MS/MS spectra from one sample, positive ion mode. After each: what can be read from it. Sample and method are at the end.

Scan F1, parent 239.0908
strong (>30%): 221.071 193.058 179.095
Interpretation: Ion formula probably C12H15O5+. A better scan would help confirm this. Some main peaks are unassigned, so the spectrum may be mixed. RT = 10.2 min

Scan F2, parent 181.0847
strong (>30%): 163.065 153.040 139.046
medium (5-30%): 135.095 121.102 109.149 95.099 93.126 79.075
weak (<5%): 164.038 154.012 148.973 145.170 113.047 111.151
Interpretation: Ion formula probably C10H13O3+. A better scan would help confirm this. Some main peaks are unassigned, so the spectrum may be mixed. RT = 11.2 min

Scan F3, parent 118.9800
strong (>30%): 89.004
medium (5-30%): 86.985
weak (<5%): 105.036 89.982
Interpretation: Reads as inorganic or metal-containing ion. A better scan would help confirm this. (p = 0.78). RT = 10.4 min

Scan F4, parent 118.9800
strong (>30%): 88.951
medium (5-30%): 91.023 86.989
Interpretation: Reads as inorganic or metal-containing ion. A better scan would help confirm this. (p = 0.78). RT = 11.0 min

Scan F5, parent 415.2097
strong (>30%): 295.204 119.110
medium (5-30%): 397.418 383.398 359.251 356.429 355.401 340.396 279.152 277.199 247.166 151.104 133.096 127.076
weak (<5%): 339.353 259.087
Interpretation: Ion formula probably C24H31O6+. A better scan would help confirm this. Some main peaks are unassigned, so the spectrum may be mixed. RT = 11.5 min

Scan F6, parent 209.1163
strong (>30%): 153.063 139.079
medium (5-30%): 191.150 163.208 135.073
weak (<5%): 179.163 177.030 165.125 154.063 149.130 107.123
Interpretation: The ion is C12H17O3+. A better scan would help confirm this. Some main peaks are unassigned, so the spectrum may be mixed. RT = 11.6 min

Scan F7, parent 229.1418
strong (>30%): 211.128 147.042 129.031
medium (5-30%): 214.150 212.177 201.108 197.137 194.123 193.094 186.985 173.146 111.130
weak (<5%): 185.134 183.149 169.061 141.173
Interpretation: The ion is C12H21O4+. A better scan would help confirm this. RT = 11.0 min

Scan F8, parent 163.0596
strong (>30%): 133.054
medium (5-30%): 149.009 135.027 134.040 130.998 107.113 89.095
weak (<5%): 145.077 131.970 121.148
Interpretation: Ion formula probably C6H11O5+. A better scan would help confirm this. Some main peaks are unassigned, so the spectrum may be mixed. RT = 10.6 min

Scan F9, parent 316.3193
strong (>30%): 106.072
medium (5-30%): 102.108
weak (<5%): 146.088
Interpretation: Ion formula probably C19H42NO2+. A better scan would help confirm this. Some main peaks are unassigned, so the spectrum may be mixed. RT = 11.3 min

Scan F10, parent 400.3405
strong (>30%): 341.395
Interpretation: Ion formula probably C23H46NO4+. A better scan would help confirm this. Some main peaks are unassigned, so the spectrum may be mixed. RT = 11.5 min

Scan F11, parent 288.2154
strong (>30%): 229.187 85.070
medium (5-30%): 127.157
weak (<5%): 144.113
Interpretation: The ion is C15H30NO4+. A better scan would help confirm this. Some main peaks are unassigned, so the spectrum may be mixed. RT = 10.5 min

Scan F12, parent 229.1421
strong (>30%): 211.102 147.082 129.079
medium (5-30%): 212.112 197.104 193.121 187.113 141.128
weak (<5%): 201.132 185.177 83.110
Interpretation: The ion is C12H21O4+. A better scan would help confirm this. Some main peaks are unassigned, so the spectrum may be mixed. RT = 10.5 min

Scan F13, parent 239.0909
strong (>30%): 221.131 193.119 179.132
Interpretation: Ion formula probably C12H15O5+. A better scan would help confirm this. Some main peaks are unassigned, so the spectrum may be mixed. RT = 10.3 min

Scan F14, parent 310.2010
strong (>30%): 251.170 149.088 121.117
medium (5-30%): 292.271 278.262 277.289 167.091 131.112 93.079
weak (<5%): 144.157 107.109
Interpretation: The ion is C15H29NNaO4+. Another ion of the same compound would help confirm this. Some main peaks are unassigned, so the spectrum may be mixed. RT = 10.4 min

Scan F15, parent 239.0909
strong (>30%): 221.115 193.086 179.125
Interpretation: Ion formula probably C12H15O5+. A better scan would help confirm this. Some main peaks are unassigned, so the spectrum may be mixed. RT = 10.3 min

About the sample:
Species: Homo sapiens
MS platform: LTQ Orbitrap Velos (Thermo Scientific)
Preparation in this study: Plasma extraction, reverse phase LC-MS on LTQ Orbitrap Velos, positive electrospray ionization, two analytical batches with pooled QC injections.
Material: maternal plasma
Study: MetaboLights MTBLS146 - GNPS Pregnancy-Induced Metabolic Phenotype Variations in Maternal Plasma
Keywords: Homo sapiens
